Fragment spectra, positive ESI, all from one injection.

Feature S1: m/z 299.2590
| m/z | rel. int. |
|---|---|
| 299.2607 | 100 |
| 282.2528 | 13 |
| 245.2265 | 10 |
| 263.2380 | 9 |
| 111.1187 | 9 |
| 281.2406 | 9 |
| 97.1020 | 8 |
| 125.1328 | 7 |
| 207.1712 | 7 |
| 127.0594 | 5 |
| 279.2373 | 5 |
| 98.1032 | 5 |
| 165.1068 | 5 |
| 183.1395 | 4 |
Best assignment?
Ion formula probably C18H35O3+. Elutes at 399 s.

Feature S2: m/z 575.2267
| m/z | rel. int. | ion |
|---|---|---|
| 365.1342 | 100 | C20H22NaO5+ |
| 573.1743 | 46 |  |
| 337.1054 | 38 |  |
| 233.0795 | 28 |  |
| 261.1096 | 24 |  |
| 366.1417 | 20 |  |
| 338.1166 | 7 |  |
| 262.1169 | 6 |  |
| 367.1396 | 5 |  |
| 234.0896 | 3 |  |
| 234.0721 | 3 |  |
| 366.0833 | 3 |  |
| 339.1093 | 2 |  |
| 573.3235 | 2 |  |
Which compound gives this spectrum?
Likely formula C31H36O9 ([M+Na]+, ion C31H36NaO9+). A better scan would help confirm this. Elutes at 359 s.

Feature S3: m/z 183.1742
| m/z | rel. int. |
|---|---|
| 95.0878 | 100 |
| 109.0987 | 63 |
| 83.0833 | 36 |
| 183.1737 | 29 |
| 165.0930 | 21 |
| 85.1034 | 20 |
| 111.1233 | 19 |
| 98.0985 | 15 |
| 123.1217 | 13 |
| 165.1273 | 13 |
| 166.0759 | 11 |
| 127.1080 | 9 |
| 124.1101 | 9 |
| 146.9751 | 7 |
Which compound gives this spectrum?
Composition C12H23O+; not identified further. A better scan would help confirm this. Much of the strong signal is not assigned to this ion. Elutes at 375 s.

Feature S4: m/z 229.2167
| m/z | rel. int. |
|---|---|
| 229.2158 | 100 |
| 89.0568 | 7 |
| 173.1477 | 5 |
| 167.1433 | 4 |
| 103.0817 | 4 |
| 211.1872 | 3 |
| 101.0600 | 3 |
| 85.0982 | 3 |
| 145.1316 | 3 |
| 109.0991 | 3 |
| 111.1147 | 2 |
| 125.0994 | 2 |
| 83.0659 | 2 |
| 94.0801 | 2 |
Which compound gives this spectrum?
Composition C14H29O2+; not identified further. A better scan would help confirm this. Elutes at 417 s.

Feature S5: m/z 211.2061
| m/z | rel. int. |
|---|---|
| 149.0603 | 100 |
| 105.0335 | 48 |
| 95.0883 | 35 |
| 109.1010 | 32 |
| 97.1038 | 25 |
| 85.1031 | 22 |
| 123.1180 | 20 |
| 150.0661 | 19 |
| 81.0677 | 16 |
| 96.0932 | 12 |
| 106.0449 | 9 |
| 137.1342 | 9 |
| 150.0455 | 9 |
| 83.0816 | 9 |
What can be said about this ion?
Composition C14H27O+; not identified further. A better scan would help confirm this. Much of the strong signal is not assigned to this ion. Elutes at 417 s.

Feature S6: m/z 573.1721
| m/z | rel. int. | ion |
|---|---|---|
| 365.1362 | 100 |  |
| 573.1731 | 52 | C30H30NaO10+ precursor |
| 235.1345 | 9 | C14H19O3+ |
| 366.1087 | 8 |  |
| 401.2361 | 7 |  |
| 366.1410 | 6 |  |
| 227.1374 | 6 |  |
| 365.0424 | 6 |  |
| 143.1166 | 5 |  |
| 165.0867 | 5 |  |
| 239.0610 | 5 |  |
| 291.2360 | 5 |  |
| 233.1105 | 5 |  |
| 259.2049 | 5 |  |
Best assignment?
Likely formula C30H30O10 ([M+Na]+, ion C30H30NaO10+). A better scan would help confirm this. Elutes at 365 s.
Structure candidates for C30H30O10 [M+Na]+, most likely first: O=C(OCCOCCOC(=O)c1ccccc1C(=O)OCCOCCOC(=O)c1ccccc1)c1ccccc1 (in silico): 13%; other: 87%

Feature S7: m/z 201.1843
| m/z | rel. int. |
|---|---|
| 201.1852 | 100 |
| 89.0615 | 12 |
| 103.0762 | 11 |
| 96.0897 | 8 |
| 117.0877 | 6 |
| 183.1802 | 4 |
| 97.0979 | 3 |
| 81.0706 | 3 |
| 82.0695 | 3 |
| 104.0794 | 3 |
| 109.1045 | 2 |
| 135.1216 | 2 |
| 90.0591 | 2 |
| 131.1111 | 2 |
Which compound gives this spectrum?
Likely formula C12H24O2 ([M+H]+, ion C12H25O2+). Elutes at 374 s.

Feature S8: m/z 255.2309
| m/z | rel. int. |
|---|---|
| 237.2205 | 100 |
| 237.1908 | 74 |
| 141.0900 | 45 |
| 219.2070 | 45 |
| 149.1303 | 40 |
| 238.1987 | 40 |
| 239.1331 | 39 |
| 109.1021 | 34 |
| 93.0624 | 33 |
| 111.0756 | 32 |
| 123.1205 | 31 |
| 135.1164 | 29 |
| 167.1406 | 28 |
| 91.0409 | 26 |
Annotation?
Ion formula probably C16H31O2+. Elutes at 348 s.

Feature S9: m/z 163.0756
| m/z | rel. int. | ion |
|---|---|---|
| 163.0750 | 100 | C10H11O2+ precursor |
| 105.0340 | 26 | C7H5O+ |
| 105.0156 | 5 |  |
| 93.0729 | 3 |  |
Annotation?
Likely formula C10H10O2 ([M+H]+, ion C10H11O2+). Elutes at 412 s.
Structure candidates for C10H10O2 [M+H]+, most likely first: Allyl benzoate, C=CCOC(=O)c1ccccc1: 35%; 1-(7-methoxycyclohepta-1,3,4,6-tetraen-1-yl)ethanone, COC1=CC=C=CC=C1C(C)=O: 11%; Benzoylacetone, CC(=O)CC(=O)c1ccccc1: 10%; other: 44%

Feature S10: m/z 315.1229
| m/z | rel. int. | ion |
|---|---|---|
| 149.0597 | 100 | C9H9O2+ (*CCOC(=O)c1ccccc1) |
| 150.0658 | 11 |  |
| 105.0330 | 10 | C7H5O+ benzoyl |
| 245.0876 | 4 |  |
| 151.0780 | 2 |  |
Which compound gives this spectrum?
Likely Diethylene glycol dibenzoate, O=C(OCCOCCOC(=O)c1ccccc1)c1ccccc1 (C18H18O5, [M+H]+). A better scan would help confirm this. Elutes at 395 s.
Structure candidates for C18H18O5 [M+H]+, most likely first: Diethylene glycol dibenzoate, O=C(OCCOCCOC(=O)c1ccccc1)c1ccccc1: 87%; other: 13%

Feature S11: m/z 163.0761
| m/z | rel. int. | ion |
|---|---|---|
| 163.0758 | 100 | C10H11O2+ precursor |
| 105.0342 | 45 | C7H5O+ |
| 106.0374 | 3 |  |
What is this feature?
Composition C10H11O2+; not identified further. Elutes at 356 s.
Structure candidates, most likely first: Allyl benzoate, C=CCOC(=O)c1ccccc1 as [M+H]+: 38%; Benzoylacetone, CC(=O)CC(=O)c1ccccc1 as [M+H]+: 11%; 3-hydroxypropyl benzoate, O=C(OCCCO)c1ccccc1 as [M+H-H2O]+: 6%; other: 45%

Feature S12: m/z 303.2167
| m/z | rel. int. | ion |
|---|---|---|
| 145.0863 | 100 | C7H13O3+ |
| 89.0233 | 25 | C3H5O3+ |
| 201.1483 | 15 | C11H21O3+ |
| 146.0889 | 9 |  |
| 247.1554 | 4 |  |
| 303.2180 | 3 | C16H31O5+ precursor |
| 173.0816 | 3 |  |
| 219.1564 | 2 |  |
Annotation?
Likely dibutyl 2-butoxybutanedioate, CCCCOC(=O)CC(OCCCC)C(=O)OCCCC (C16H30O5, [M+H]+). Elutes at 404 s.
Structure candidates for C16H30O5 [M+H]+, most likely first: dibutyl 2-butoxybutanedioate, CCCCOC(=O)CC(OCCCC)C(=O)OCCCC: 72%; bis(2-methylpropyl) 2-(2-methylpropoxy)butanedioate, CC(C)COC(=O)CC(OCC(C)C)C(=O)OCC(C)C: 3%; other: 25%

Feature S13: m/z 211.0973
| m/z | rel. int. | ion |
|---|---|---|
| 149.0597 | 100 | C9H9O2+ (*CCOC(=O)c1ccccc1) |
| 105.0324 | 28 | C7H5O+ benzoyl |
| 113.0374 | 8 | C9H5+ |
| 89.0588 | 7 | C4H9O2+ (*CCOCCO) |
| 113.0606 | 6 | C6H9O2+ |
| 151.0738 | 6 | C9H11O2+ (*CCOC(=O)c1ccccc1) |
| 150.0689 | 5 |  |
| 105.0010 | 5 |  |
| 175.1569 | 5 |  |
| 149.0110 | 5 |  |
| 150.0547 | 3 |  |
| 177.1594 | 3 |  |
| 151.1454 | 3 |  |
| 149.9132 | 2 |  |
Which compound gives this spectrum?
Likely 2-(2-Hydroxyethoxy)ethyl benzoate, O=C(OCCOCCO)c1ccccc1 (C11H14O4, [M+H]+). Elutes at 381 s.
Structure candidates for C11H14O4 [M+H]+, most likely first: 2-(2-Hydroxyethoxy)ethyl benzoate, O=C(OCCOCCO)c1ccccc1: 79%; other: 21%

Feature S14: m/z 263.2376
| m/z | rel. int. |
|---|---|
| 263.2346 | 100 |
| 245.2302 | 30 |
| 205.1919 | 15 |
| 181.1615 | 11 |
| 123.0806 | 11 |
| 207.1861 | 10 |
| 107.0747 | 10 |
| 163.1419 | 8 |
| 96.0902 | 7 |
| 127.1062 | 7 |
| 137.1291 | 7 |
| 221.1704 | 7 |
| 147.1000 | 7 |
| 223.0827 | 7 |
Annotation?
Composition C18H31O+; not identified further. A better scan would help confirm this. Elutes at 374 s.

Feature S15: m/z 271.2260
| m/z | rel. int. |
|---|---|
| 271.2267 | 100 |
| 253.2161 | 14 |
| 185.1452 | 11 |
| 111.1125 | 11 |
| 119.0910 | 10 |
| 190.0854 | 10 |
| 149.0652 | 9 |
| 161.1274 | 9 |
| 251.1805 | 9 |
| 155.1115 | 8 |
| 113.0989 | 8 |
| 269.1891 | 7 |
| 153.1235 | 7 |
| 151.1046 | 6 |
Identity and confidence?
Ion formula probably C16H31O3+. A better scan would help confirm this. Elutes at 354 s.

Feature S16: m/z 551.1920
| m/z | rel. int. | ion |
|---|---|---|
| 149.0603 | 100 | C9H9O2+ |
| 193.0835 | 49 |  |
| 163.0732 | 27 |  |
| 341.1046 | 25 | C19H17O6+ |
| 150.0659 | 19 |  |
| 333.0916 | 14 |  |
| 388.3121 | 11 |  |
| 105.0322 | 11 | C7H5O+ |
| 333.0608 | 7 | C16H13O8+ |
| 194.0741 | 7 |  |
| 149.0263 | 7 |  |
| 365.1546 | 7 | C26H21O2+ |
| 431.1791 | 7 |  |
| 549.3229 | 6 |  |
Which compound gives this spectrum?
Ion formula probably C30H31O10+. A better scan would help confirm this. Elutes at 364 s.

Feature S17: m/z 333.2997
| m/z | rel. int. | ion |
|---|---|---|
| 151.0968 | 100 | C6H15O4+ |
| 333.3005 | 37 | C19H41O4+ precursor |
| 133.0874 | 18 |  |
| 89.0585 | 16 |  |
| 113.1297 | 5 |  |
| 152.1016 | 4 |  |
| 127.1478 | 3 |  |
| 141.1619 | 3 |  |
| 183.2156 | 3 |  |
| 107.0646 | 3 |  |
| 149.0632 | 2 |  |
| 183.1965 | 2 |  |
Which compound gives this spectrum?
[M+H]+ of C19H40O4; a weak lead is 2-[2-(2-tridecoxyethoxy)ethoxy]ethanol, CCCCCCCCCCCCCOCCOCCOCCO or something close to it. Elutes at 407 s.
Structure candidates for C19H40O4 [M+H]+, most likely first: 2-[2-(2-tridecoxyethoxy)ethoxy]ethanol, CCCCCCCCCCCCCOCCOCCOCCO: 41%; other: 59%

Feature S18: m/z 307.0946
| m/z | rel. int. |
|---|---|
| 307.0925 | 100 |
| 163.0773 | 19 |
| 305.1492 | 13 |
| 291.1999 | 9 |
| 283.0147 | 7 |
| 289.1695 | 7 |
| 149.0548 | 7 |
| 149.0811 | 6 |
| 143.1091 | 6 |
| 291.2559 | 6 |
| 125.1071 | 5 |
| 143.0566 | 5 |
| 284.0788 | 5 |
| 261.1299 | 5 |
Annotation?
Ion formula probably C17H16NaO4+. A better scan would help confirm this. Elutes at 352 s.

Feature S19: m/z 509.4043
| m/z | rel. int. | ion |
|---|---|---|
| 509.4023 | 100 | C27H57O8+ precursor |
| 327.1991 | 55 | C14H31O8+ |
| 133.0859 | 47 |  |
| 177.1135 | 46 |  |
| 89.0585 | 28 |  |
| 315.2854 | 22 |  |
| 271.2603 | 15 | C17H35O2+ |
| 221.1402 | 13 |  |
| 328.2050 | 12 |  |
| 183.2056 | 10 |  |
| 283.1778 | 9 | C12H27O7+ |
| 117.0895 | 8 | C6H13O2+ |
| 507.3306 | 8 |  |
| 113.1350 | 6 |  |
Annotation?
Likely formula C27H56O8 ([M+H]+, ion C27H57O8+). Elutes at 398 s.
Structure candidates for C27H56O8 [M+H]+, most likely first: CCCCCCCCCCCCCOCCOCCOCCOCCOCCOCCOCCO: 27%; CC(C)CCCCCCCCCCOCCOCCOCCOCCOCCOCCOCCO: 11%; other: 62%

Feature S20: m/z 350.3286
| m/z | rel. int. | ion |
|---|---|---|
| 333.3015 | 100 | C19H41O4+ |
| 151.0966 | 71 | C6H15O4+ |
| 334.3124 | 16 |  |
| 150.9934 | 9 |  |
| 253.1886 | 9 |  |
| 153.0829 | 9 |  |
| 313.2565 | 7 |  |
| 289.2836 | 7 |  |
| 133.0840 | 6 |  |
| 207.0885 | 6 |  |
| 304.2175 | 6 |  |
| 229.1874 | 5 |  |
| 309.1947 | 5 |  |
| 332.2665 | 5 |  |
Best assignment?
Ion formula probably C19H44NO4+. A better scan would help confirm this. Elutes at 416 s.
Structure candidates for C19H40O4 [M+NH4]+, most likely first: 2-[2-(2-tridecoxyethoxy)ethoxy]ethanol, CCCCCCCCCCCCCOCCOCCOCCO: 32%; other: 68%

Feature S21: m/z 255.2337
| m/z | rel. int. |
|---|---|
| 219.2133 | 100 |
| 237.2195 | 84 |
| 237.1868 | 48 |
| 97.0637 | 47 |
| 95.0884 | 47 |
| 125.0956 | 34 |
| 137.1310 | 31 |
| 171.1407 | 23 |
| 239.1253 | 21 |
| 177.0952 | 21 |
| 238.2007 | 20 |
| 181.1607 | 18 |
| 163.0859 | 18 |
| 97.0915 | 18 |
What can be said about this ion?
Precursor loses 2 H2O to 219.2133. Elutes at 350 s.

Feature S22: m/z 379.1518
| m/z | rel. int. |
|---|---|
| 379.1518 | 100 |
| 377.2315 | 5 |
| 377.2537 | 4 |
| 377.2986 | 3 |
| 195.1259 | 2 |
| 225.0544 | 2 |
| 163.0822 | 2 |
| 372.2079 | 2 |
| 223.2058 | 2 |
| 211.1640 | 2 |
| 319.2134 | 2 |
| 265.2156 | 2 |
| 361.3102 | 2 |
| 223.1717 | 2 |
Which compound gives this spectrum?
Composition C21H24NaO5+; not identified further. This ion alone may not settle the call. Elutes at 384 s.

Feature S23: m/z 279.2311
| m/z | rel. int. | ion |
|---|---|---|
| 279.2317 | 100 | C18H31O2+ precursor |
| 95.0863 | 22 | C7H11+ |
| 137.1326 | 15 | C10H17+ |
| 123.1185 | 14 | C9H15+ |
| 109.1007 | 13 | C8H13+ |
| 209.1553 | 12 | C13H21O2+ |
| 261.2220 | 8 | C18H29O+ |
| 151.1463 | 7 |  |
| 81.0687 | 5 | C6H9+ |
| 161.1317 | 4 | C12H17+ |
| 223.1669 | 4 | C14H23O2+ |
| 191.1473 | 4 |  |
| 173.1302 | 4 |  |
| 243.2086 | 4 | C18H27+ |
Annotation?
Composition C18H31O2+; not identified further. Elutes at 353 s.

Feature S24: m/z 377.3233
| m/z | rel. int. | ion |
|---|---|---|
| 195.1225 | 100 | C8H19O5+ |
| 377.3225 | 78 | C21H45O5+ precursor |
| 133.0866 | 17 |  |
| 177.1010 | 13 |  |
| 196.1276 | 11 |  |
| 227.2339 | 7 |  |
| 375.2427 | 7 |  |
| 107.0711 | 6 | C4H11O3+ |
| 178.1186 | 5 |  |
| 203.1659 | 5 | C11H23O3+ |
| 83.0710 | 5 |  |
| 170.0878 | 5 |  |
| 134.0930 | 4 |  |
| 125.1279 | 4 |  |
Best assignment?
Ion formula probably C21H45O5+. Elutes at 396 s.
Structure candidates for C21H44O5 [M+H]+, most likely first: 2-[2-[2-(2-tridecoxyethoxy)ethoxy]ethoxy]ethanol, CCCCCCCCCCCCCOCCOCCOCCOCCO: 38%; 2-[2-[2-(2-tridecan-6-yloxyethoxy)ethoxy]ethoxy]ethanol, CCCCCCCC(CCCCC)OCCOCCOCCOCCO: 7%; 2-[2-[2-(2-tridecan-7-yloxyethoxy)ethoxy]ethoxy]ethanol, CCCCCCC(CCCCCC)OCCOCCOCCOCCO: 5%; 2-[2-[2-(2-tridecan-5-yloxyethoxy)ethoxy]ethoxy]ethanol, CCCCCCCCC(CCCC)OCCOCCOCCOCCO: 5%; other: 45%

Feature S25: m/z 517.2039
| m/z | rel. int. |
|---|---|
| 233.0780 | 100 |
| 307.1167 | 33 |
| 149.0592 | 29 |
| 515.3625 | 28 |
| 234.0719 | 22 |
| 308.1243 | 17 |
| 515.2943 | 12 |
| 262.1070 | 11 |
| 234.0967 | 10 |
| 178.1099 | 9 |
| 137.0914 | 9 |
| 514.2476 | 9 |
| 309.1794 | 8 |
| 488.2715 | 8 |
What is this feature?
Ion formula probably C27H33O10+. A better scan would help confirm this. Elutes at 351 s.

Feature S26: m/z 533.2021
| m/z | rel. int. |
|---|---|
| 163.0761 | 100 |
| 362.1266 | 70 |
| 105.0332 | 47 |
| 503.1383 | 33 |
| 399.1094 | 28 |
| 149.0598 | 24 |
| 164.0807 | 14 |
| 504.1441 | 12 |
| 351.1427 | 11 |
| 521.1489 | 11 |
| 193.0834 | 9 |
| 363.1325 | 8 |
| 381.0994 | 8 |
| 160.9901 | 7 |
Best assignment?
Likely C#CCN(Cc1cc2c(=O)[nH]c(C)nc2cc1C)c1ccc(C(=O)NC(CCc2nn[nH]n2)C(=O)O)c(F)c1 (C26H25FN8O4, [M+H]+). A better scan would help confirm this. Elutes at 366 s.
Structure candidates for C26H25FN8O4 [M+H]+, most likely first: C#CCN(Cc1cc2c(=O)[nH]c(C)nc2cc1C)c1ccc(C(=O)NC(CCc2nn[nH]n2)C(=O)O)c(F)c1: 71%; other: 29%

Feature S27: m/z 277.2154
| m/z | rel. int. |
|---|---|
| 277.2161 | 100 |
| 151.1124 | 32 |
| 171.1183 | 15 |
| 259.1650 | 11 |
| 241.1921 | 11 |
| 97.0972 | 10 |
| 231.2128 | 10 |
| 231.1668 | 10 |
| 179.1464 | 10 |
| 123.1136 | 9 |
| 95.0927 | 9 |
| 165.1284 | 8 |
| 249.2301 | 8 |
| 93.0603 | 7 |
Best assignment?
Ion formula probably C18H29O2+. Elutes at 367 s.

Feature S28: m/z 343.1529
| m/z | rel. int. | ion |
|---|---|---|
| 163.0753 | 100 | C10H11O2+ |
| 105.0327 | 15 | C7H5O+ |
| 164.0794 | 11 |  |
| 163.0279 | 3 |  |
Best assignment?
Tentatively Di(propylene glycol) dibenzoate, CC(COCC(C)OC(=O)c1ccccc1)OC(=O)c1ccccc1 (C20H22O5, [M+H]+). Likely class: Benzene and substituted derivatives. Elutes at 388 s.
Structure candidates for C20H22O5 [M+H]+, most likely first: Di(propylene glycol) dibenzoate, CC(COCC(C)OC(=O)c1ccccc1)OC(=O)c1ccccc1: 61%; 2-(2-benzoyloxypropoxy)propyl benzoate, CC(COC(=O)c1ccccc1)OCC(C)OC(=O)c1ccccc1: 11%; 3-(3-benzoyloxypropoxy)propyl benzoate, O=C(OCCCOCCCOC(=O)c1ccccc1)c1ccccc1: 10%; 2-(1-benzoyloxypropan-2-yloxy)propyl benzoate, CC(COC(=O)c1ccccc1)OC(C)COC(=O)c1ccccc1: 9%; other: 9%

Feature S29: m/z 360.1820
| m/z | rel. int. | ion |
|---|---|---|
| 163.0756 | 100 | C10H11O2+ |
| 105.0349 | 21 | C7H5O+ |
| 164.0797 | 15 |  |
| 343.1600 | 6 |  |
| 149.0564 | 4 |  |
| 165.0887 | 2 |  |
| 193.0255 | 2 |  |
| 106.0340 | 2 |  |
| 159.1139 | 2 |  |
Annotation?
Likely Di(propylene glycol) dibenzoate, CC(COCC(C)OC(=O)c1ccccc1)OC(=O)c1ccccc1 or a close isomer (C20H22O5, [M+NH4]+). Likely class: Benzene and substituted derivatives. A better scan would help confirm this. Elutes at 359 s.
Structure candidates for C20H22O5 [M+NH4]+, most likely first: Di(propylene glycol) dibenzoate, CC(COCC(C)OC(=O)c1ccccc1)OC(=O)c1ccccc1: 46%; 2-(2-benzoyloxypropoxy)propyl benzoate, CC(COC(=O)c1ccccc1)OCC(C)OC(=O)c1ccccc1: 19%; 2-(1-benzoyloxypropan-2-yloxy)propyl benzoate, CC(COC(=O)c1ccccc1)OC(C)COC(=O)c1ccccc1: 9%; 3-(3-benzoyloxypropoxy)propyl benzoate, O=C(OCCCOCCCOC(=O)c1ccccc1)c1ccccc1: 8%; other: 18%

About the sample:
Source: Homo sapiens
MS platform: maXis
Study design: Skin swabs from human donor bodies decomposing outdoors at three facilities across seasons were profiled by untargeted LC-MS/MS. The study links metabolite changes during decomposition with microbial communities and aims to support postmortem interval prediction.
Clinical group: deceased
Method: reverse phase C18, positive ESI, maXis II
Treatment: decomposition of donor body outdoors
Material: skin swab
Extract: 80% methanol
Dataset: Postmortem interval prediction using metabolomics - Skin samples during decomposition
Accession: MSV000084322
